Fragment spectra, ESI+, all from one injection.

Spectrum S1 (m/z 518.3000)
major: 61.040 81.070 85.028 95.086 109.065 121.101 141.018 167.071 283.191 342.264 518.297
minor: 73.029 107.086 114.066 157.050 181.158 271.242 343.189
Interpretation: By mass alone: 121.101 C9H13+, 109.065 C7H9O+, 107.086 C8H11+, 95.086 C7H11+, 85.028 C4H5O2+, 81.070 C6H9+, 73.029 C3H5O2+. Formula candidates: C31H40N3O4+, score 0.25. RT = 4.4 min

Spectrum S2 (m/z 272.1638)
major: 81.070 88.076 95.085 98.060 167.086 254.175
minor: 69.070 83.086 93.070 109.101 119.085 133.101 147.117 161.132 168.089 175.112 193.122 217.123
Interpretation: Likely formula C17H18O2 ([M+NH4]+, ion C17H22NO2+). Class: Benzene and substituted derivatives. RT = 4.0 min.
Fragment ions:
- 193.122 C12H17O2+ (loss of C5H5N)
- 175.112 C12H15O+ (loss of C5H7NO)
- 167.086 C13H11+
- 161.132 C12H17+
- 147.117 C11H15+
- 133.101 C10H13+
- 119.085 C9H11+
- 109.101 C8H13+
- 95.085 C7H11+
- 93.070 C7H9+
- 83.086 C6H11+
- 81.070 C6H9+
- 69.070 C5H9+
Candidates, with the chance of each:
- Diphenhydramine-N-oxide, C[N+](C)([O-])CCOC(c1ccccc1)c1ccccc1 as [M+H]+ 0.08
- (4-phenylphenyl)methyl butanoate, CCCC(=O)OCc1ccc(-c2ccccc2)cc1 as [M+NH4]+ 0.05
- not listed 0.87

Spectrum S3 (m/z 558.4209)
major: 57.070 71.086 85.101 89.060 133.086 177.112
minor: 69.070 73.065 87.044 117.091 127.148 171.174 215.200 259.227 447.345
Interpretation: [M+NH4]+ of C27H56O10; best candidate, uncertain: CCCCCCCCCOCCOCCOCCOCCOCCOCCOCCOCCOCCO. Class: Organooxygen compounds. RT = 5.8 min.
Fragment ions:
- 215.200 C13H27O2+
- 177.112 C8H17O4+
- 133.086 C6H13O3+
- 127.148 C9H19+
- 117.091 C6H13O2+
- 89.060 C4H9O2+
- 87.044 C4H7O2+
- 85.101 C6H13+
- 73.065 C4H9O+
- 71.086 C5H11+
- 57.070 C4H9+
Candidates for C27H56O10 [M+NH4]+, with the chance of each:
- CCCCCCCCCOCCOCCOCCOCCOCCOCCOCCOCCOCCO 0.54
- not listed 0.46

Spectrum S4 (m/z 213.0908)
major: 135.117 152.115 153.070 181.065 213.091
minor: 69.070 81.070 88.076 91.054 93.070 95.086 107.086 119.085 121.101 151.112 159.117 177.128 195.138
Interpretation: Ion formula C14H13O2+; adduct and structure open. RT = 4.1 min

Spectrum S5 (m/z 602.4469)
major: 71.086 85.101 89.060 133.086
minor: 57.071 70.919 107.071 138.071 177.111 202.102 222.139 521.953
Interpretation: [M+NH4]+ of C29H60O11; best candidate, uncertain: CCCCCCCCCOCCOCCOCCOCCOCCOCCOCCOCCOCCOCCO. Class: Organooxygen compounds. RT = 5.9 min.
Fragment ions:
- 177.111 C8H17O4+
- 133.086 C6H13O3+
- 107.071 C4H11O3+
- 89.060 C4H9O2+
- 85.101 C6H13+
- 71.086 C5H11+
- 57.071 C4H9+
Candidates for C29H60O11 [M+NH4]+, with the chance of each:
- CCCCCCCCCOCCOCCOCCOCCOCCOCCOCCOCCOCCOCCO 0.58
- not listed 0.42

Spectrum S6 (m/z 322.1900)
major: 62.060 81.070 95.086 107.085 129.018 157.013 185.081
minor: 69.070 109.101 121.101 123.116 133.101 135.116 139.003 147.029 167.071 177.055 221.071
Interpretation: By mass alone: 135.116 C10H15+, 133.101 C10H13+, 123.116 C9H15+, 121.101 C9H13+, 109.101 C8H13+, 107.085 C8H11+, 95.086 C7H11+, 81.070 C6H9+, 69.070 C5H9+, 62.060 C2H8NO+. RT = 4.8 min

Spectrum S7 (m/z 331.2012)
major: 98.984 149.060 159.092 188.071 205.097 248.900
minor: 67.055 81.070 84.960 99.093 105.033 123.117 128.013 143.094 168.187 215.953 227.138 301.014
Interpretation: Likely formula C19H26N2O3 ([M+H]+, ion C19H27N2O3+). RT = 5.2 min.
Fragment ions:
- 205.097 C11H13N2O2+
- 188.071 C11H10NO2+
- 159.092 C10H11N2+
- 149.060 C9H9O2+
- 123.117 C9H15+
- 105.033 C7H5O+
- 81.070 C6H9+
- 67.055 C5H7+

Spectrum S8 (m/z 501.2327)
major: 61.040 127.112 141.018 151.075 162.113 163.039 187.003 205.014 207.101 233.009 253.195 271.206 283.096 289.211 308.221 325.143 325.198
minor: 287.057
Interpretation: By mass alone: 162.113 C7H16NO3+, 127.112 C8H15O+. RT = 4.0 min

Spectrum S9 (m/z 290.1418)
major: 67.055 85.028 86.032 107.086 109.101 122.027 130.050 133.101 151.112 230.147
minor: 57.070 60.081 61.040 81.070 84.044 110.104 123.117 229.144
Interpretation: Tentative composition C13H24NO4S+. This ion alone may not settle the call. RT = 3.5 min.
Fragment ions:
- 229.144 C12H21O4+ (loss of CH3NS)
- 151.112 C10H15O+
- 133.101 C10H13+
- 130.050 C5H8NO3+
- 123.117 C9H15+
- 122.027 C3H8NO2S+
- 109.101 C8H13+
- 107.086 C8H11+
- 85.028 C4H5O2+
- 84.044 C4H6NO+
- 81.070 C6H9+
- 67.055 C5H7+
- 60.081 C3H10N+
- 57.070 C4H9+

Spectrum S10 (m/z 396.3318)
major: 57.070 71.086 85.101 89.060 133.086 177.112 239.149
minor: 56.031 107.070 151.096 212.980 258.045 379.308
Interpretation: [M+NH4]+ of C20H42O6; a weak lead is 2-[2-[2-[2-(2-decoxyethoxy)ethoxy]ethoxy]ethoxy]ethanol, CCCCCCCCCCOCCOCCOCCOCCOCCO or something close to it. Class: Organooxygen compounds. RT = 6.2 min.
Fragment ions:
- 239.149 C10H23O6+
- 177.112 C8H17O4+
- 133.086 C6H13O3+
- 89.060 C4H9O2+
- 85.101 C6H13+
- 71.086 C5H11+
- 57.070 C4H9+
Candidates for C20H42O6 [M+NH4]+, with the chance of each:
- 2-[2-[2-[2-(2-decoxyethoxy)ethoxy]ethoxy]ethoxy]ethanol, CCCCCCCCCCOCCOCCOCCOCCOCCO 0.51
- CCCCC(C)CCCCOCCOCCOCCOCCOCCO 0.06
- CCCCCCC(C)CCOCCOCCOCCOCCOCCO 0.05
- CC(C)CCCCCCCOCCOCCOCCOCCOCCO 0.04
- CCCCCC(C)CCCOCCOCCOCCOCCOCCO 0.04
- not listed 0.30

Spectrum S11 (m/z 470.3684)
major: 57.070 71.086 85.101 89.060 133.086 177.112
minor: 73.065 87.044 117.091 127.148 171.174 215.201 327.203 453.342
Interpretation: [M+NH4]+ of C23H48O8; a weak lead is CCCCCCCCCOCCOCCOCCOCCOCCOCCOCCO or something close to it. Class: Organooxygen compounds. RT = 5.8 min.
Fragment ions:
- 453.342 C23H49O8+ (loss of NH3)
- 215.201 C13H27O2+
- 177.112 C8H17O4+
- 133.086 C6H13O3+
- 89.060 C4H9O2+
- 87.044 C4H7O2+
- 85.101 C6H13+
- 73.065 C4H9O+
- 71.086 C5H11+
- 57.070 C4H9+
Candidates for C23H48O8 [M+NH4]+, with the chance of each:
- CCCCCCCCCOCCOCCOCCOCCOCCOCCOCCO 0.41
- CCC(C)CCCCCOCCOCCOCCOCCOCCOCCOCCO (in silico) 0.03
- CC(C)CCCCCCOCCOCCOCCOCCOCCOCCOCCO (in silico) 0.03
- not listed 0.53

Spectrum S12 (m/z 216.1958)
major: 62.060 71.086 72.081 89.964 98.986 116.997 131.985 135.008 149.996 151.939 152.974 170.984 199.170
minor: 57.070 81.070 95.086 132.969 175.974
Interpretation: Likely formula C12H25NO2 ([M+H]+, ion C12H26NO2+). Much of the strong signal is not assigned to this ion. RT = 4.8 min

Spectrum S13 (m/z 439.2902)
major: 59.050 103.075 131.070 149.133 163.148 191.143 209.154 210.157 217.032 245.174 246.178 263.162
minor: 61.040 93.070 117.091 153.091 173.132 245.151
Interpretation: Likely formula C21H42O9 ([M+H]+, ion C21H43O9+). RT = 4.3 min.
Fragment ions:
- 245.174 C13H25O4+
- 209.154 C13H21O2+
- 191.143 C13H19O+
- 173.132 C13H17+
- 163.148 C12H19+
- 153.091 C9H13O2+
- 149.133 C11H17+
- 131.070 C6H11O3+
- 117.091 C6H13O2+
- 103.075 C5H11O2+
- 93.070 C7H9+
- 59.050 C3H7O+

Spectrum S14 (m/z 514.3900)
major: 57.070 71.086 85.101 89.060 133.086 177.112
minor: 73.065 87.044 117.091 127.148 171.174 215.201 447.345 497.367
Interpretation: By mass alone: 133.086 C6H13O3+, 117.091 C6H13O2+, 89.060 C4H9O2+, 85.101 C6H13+, 73.065 C4H9O+, 71.086 C5H11+, 57.070 C4H9+. RT = 5.8 min

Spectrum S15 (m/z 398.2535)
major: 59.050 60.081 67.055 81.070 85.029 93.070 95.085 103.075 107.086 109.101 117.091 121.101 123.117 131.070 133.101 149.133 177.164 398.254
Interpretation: A weak lead: CAR 14:3;O2, C21H35NO6, [M+H]+. RT = 3.9 min.
Fragment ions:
- 398.254 precursor
- 177.164 C13H21+
- 149.133 C11H17+
- 133.101 C10H13+
- 131.070 C6H11O3+
- 123.117 C9H15+
- 121.101 C9H13+
- 117.091 C6H13O2+
- 109.101 C8H13+
- 107.086 C8H11+
- 103.075 C5H11O2+
- 95.085 C7H11+
- 93.070 C7H9+
- 85.029 C4H5O2+
- 81.070 C6H9+
- 67.055 C5H7+
- 60.081 C3H10N+
- 59.050 C3H7O+

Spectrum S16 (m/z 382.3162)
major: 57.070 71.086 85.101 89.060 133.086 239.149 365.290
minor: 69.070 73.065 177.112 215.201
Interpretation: [M+NH4]+ of C19H40O6; a weak lead is 3,6,9,12,15-Pentaoxatetracosan-1-ol, CCCCCCCCCOCCOCCOCCOCCOCCO or something close to it. Class: Organooxygen compounds. RT = 5.8 min.
Fragment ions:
- 365.290 C19H41O6+ (loss of NH3)
- 239.149 C10H23O6+
- 177.112 C8H17O4+
- 133.086 C6H13O3+
- 89.060 C4H9O2+
- 85.101 C6H13+
- 71.086 C5H11+
- 69.070 C5H9+
- 57.070 C4H9+
Candidates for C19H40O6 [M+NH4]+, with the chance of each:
- 3,6,9,12,15-Pentaoxatetracosan-1-ol, CCCCCCCCCOCCOCCOCCOCCOCCO 0.37
- CCC(C)CCCCCOCCOCCOCCOCCOCCO 0.07
- CCCCCCC(C)COCCOCCOCCOCCOCCO 0.07
- CCCC(C)CCCCOCCOCCOCCOCCOCCO 0.05
- CCCCCC(C)CCOCCOCCOCCOCCOCCO 0.05
- not listed 0.39

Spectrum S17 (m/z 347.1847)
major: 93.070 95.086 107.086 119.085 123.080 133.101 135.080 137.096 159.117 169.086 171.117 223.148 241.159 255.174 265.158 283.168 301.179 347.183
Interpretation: Ion formula C20H27O5+; adduct and structure open. RT = 4.7 min.
Fragment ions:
- 347.183 precursor
- 301.179 C19H25O3+ (loss of CH2O2)
- 265.158 C19H21O+ (loss of CH6O4)
- 255.174 C18H23O+ (loss of C2H4O4)
- 241.159 C17H21O+
- 223.148 C17H19+
- 171.117 C13H15+
- 169.086 C9H13O3+
- 159.117 C12H15+
- 137.096 C9H13O+
- 135.080 C9H11O+
- 133.101 C10H13+
- 123.080 C8H11O+
- 119.085 C9H11+
- 107.086 C8H11+
- 95.086 C7H11+
- 93.070 C7H9+

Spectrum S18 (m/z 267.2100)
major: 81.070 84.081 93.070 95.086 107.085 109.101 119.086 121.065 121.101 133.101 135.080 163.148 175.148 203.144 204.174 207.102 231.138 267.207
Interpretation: By mass alone: 163.148 C12H19+, 133.101 C10H13+, 121.101 C9H13+, 119.086 C9H11+, 109.101 C8H13+, 107.085 C8H11+, 95.086 C7H11+, 93.070 C7H9+, 81.070 C6H9+. RT = 4.2 min

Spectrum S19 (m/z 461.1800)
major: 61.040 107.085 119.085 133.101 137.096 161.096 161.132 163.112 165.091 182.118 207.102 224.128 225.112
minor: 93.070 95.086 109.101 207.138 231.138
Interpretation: By mass alone: 163.112 C11H15O+, 161.132 C12H17+, 137.096 C9H13O+, 133.101 C10H13+, 119.085 C9H11+, 109.101 C8H13+, 107.085 C8H11+, 95.086 C7H11+, 93.070 C7H9+. RT = 3.4 min

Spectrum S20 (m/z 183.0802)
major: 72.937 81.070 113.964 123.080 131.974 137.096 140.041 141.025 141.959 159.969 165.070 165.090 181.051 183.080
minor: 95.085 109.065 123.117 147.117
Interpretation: Ion formula C13H11O+; adduct and structure open. A better scan would help confirm this. Much of the strong signal is not assigned to this ion. RT = 4.0 min

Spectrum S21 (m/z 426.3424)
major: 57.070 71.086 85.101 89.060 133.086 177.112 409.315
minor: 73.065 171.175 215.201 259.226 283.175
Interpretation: [M+NH4]+ of C21H44O7; a weak lead is CCCCCCCCCOCCOCCOCCOCCOCCOCCO or something close to it. Class: Organooxygen compounds. RT = 5.8 min.
Fragment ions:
- 409.315 C21H45O7+ (loss of NH3)
- 283.175 C12H27O7+
- 215.201 C13H27O2+
- 177.112 C8H17O4+
- 133.086 C6H13O3+
- 89.060 C4H9O2+
- 85.101 C6H13+
- 73.065 C4H9O+
- 71.086 C5H11+
- 57.070 C4H9+
Candidates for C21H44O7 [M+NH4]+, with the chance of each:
- CCCCCCCCCOCCOCCOCCOCCOCCOCCO 0.37
- CC(C)CCCCCCOCCOCCOCCOCCOCCOCCO (in silico) 0.04
- not listed 0.59

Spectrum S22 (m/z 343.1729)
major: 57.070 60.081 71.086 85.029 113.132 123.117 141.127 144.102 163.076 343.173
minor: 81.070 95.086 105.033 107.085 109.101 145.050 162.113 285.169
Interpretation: By mass alone: 162.113 C7H16NO3+, 144.102 C7H14NO2+, 141.127 C9H17O+, 123.117 C9H15+, 113.132 C8H17+, 109.101 C8H13+, 107.085 C8H11+, 95.086 C7H11+, 85.029 C4H5O2+, 81.070 C6H9+, 71.086 C5H11+, 60.081 C3H10N+, 57.070 C4H9+. RT = 4.2 min

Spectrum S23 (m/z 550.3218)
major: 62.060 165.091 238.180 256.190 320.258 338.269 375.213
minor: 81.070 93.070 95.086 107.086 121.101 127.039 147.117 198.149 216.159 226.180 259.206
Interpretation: Likely formula C26H47NO11 ([M+H]+, ion C26H48NO11+). RT = 3.6 min.
Fragment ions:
- 338.269 C20H36NO3+
- 320.258 C20H34NO2+
- 259.206 C18H27O+
- 256.190 C14H26NO3+
- 238.180 C14H24NO2+
- 226.180 C13H24NO2+
- 198.149 C11H20NO2+
- 165.091 C10H13O2+
- 127.039 C6H7O3+
- 121.101 C9H13+
- 95.086 C7H11+
- 93.070 C7H9+
- 81.070 C6H9+
- 62.060 C2H8NO+

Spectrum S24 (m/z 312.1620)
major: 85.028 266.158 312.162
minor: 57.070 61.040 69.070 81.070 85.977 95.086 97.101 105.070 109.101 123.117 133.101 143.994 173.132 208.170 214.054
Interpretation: Tentative composition C16H26NO3S+. RT = 4.9 min.
Fragment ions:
- 312.162 precursor
- 266.158 C15H24NOS+ (loss of CH2O2)
- 214.054 C9H12NO3S+ (loss of C7H14)
- 208.170 C13H22NO+
- 173.132 C13H17+
- 133.101 C10H13+
- 123.117 C9H15+
- 109.101 C8H13+
- 105.070 C8H9+
- 97.101 C7H13+
- 95.086 C7H11+
- 85.028 C4H5O2+
- 81.070 C6H9+
- 69.070 C5H9+
- 57.070 C4H9+

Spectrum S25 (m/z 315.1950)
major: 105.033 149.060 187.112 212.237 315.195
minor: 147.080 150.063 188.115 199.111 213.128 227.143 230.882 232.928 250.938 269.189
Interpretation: [M+H]+ of C20H26O3; probably CC(C)c1ccc2c(c1)C(=O)CC1C(C)(C(=O)O)CCCC21C or a near isomer. Class: Prenol lipids. RT = 6.0 min.
Fragment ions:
- 315.195 precursor
- 227.143 C16H19O+ (loss of C4H8O2)
- 187.112 C13H15O+
- 149.060 C9H9O2+
- 105.033 C7H5O+
Candidates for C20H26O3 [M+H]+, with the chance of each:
- CC(C)c1ccc2c(c1)C(=O)CC1C(C)(C(=O)O)CCCC21C 0.33
- CC(C)c1ccc2c(c1)CC(=O)C1C(C)(C(=O)O)CCCC21C 0.05
- CC(C)c1ccc2c(c1)C(=O)CC1(C)C(C(=O)O)CCCC21C 0.04
- CC(C)c1ccc2c(c1)C(=O)CC1C(C)(OC=O)CCCC21C 0.03
- not listed 0.55

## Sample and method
Organism or sample type: Homo sapiens
Acquired on: Q Exactive
Preparation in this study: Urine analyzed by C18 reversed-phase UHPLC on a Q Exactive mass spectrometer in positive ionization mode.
Run details: material: urine; clinical group: healthy; method: C18 RP-UHPLC positive mode, Q Exactive
Title: SEED Grants - - Urine
Accession: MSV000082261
